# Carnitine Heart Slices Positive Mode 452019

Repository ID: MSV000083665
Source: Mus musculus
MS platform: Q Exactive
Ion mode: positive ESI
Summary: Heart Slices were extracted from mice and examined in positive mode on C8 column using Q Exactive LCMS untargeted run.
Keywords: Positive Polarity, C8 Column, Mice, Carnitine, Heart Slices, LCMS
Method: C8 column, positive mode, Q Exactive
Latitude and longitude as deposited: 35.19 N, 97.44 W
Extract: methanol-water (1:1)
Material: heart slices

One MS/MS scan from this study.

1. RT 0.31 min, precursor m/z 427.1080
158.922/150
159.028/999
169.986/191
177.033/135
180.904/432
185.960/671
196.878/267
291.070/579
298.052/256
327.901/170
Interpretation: No confident match or formula.
